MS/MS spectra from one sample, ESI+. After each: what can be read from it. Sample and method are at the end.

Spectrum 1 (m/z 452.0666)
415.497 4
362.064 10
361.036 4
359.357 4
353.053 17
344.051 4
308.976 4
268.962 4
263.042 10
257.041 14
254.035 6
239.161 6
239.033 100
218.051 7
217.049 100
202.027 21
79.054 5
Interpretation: Tentative formulas, best first: C19H18NO10S+ 0.12. tR 4.4 min.

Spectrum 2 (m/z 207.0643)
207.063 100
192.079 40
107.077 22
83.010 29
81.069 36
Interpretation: Tentative composition C11H11O4+. A better scan would help confirm this. tR 4.8 min.

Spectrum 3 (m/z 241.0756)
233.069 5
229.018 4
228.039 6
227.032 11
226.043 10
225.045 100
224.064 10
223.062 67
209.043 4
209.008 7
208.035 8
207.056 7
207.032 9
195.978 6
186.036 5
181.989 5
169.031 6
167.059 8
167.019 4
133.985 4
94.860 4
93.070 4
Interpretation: Reads as siloxane background ion. Confidence 0.95. tR 4.8 min.

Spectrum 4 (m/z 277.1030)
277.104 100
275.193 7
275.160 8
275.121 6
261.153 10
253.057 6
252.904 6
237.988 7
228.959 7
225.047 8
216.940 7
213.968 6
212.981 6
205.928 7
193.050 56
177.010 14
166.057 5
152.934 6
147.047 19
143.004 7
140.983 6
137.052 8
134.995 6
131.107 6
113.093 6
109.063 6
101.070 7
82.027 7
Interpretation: Mass differences fit C6H8O6 to 101.070. tR 5.0 min.

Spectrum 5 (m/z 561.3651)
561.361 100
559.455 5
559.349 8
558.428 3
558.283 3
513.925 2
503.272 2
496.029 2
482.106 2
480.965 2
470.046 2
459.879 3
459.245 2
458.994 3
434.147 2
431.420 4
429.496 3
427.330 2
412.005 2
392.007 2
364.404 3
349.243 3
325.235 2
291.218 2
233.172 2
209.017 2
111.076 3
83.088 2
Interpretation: Tentative composition C27H54NaO10+. Another ion of the same compound would help confirm this. tR 5.5 min.

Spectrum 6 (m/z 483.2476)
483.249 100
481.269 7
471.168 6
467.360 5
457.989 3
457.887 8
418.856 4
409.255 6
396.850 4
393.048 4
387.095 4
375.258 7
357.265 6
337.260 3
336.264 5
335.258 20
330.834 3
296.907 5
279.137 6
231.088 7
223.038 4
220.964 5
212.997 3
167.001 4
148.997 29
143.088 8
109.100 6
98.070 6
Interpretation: Tentative composition C23H41NaO7P+. Another ion of the same compound would help confirm this. tR 7.4 min.

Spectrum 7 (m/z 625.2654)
625.269 100 C35H37N4O7+ precursor
622.188 10
622.030 18
608.250 9
607.258 21 C35H35N4O6+ (H2O lost)
603.417 9
565.043 8
551.225 11 C32H31N4O5+ (C3H6O2 lost)
543.050 10
535.243 12
530.212 12 C31H32NO7+ (C4H5N3 lost)
529.191 8 C30H29N2O7+ (C5H8N2 lost)
511.153 8
505.229 12 C29H33N2O6+
504.195 10
501.223 10
475.215 10
473.233 8
408.126 10
405.165 8
395.936 12
337.188 9
317.064 10
296.933 9
282.115 7
272.920 7
263.115 11
250.962 9
Interpretation: Tentative composition C35H37N4O7+. Confidence 0.59. tR 7.9 min.

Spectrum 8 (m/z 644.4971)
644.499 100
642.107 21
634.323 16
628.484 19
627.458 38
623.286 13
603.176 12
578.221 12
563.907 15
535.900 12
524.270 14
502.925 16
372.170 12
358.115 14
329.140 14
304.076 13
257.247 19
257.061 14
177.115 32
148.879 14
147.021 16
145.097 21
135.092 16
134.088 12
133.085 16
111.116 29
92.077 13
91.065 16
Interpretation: Tentative formulas, best first: C36H71NO6P+ 0.09. tR 8.4 min.

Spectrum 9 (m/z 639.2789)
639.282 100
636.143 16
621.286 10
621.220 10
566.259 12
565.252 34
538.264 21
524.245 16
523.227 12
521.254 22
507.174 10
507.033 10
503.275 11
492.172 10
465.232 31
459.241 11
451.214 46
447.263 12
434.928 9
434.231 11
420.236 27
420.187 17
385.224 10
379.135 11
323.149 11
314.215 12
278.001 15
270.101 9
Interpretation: Tentative formulas, best first: C28H48O14P+ 0.22. tR 9.9 min.

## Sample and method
Organism: Citrus medica
Acquired on: maXis 4G
Preparation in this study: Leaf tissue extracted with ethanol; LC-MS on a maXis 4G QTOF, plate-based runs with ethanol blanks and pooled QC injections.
Material: leaf
Strain: Citron
Extract: ethanol
Project: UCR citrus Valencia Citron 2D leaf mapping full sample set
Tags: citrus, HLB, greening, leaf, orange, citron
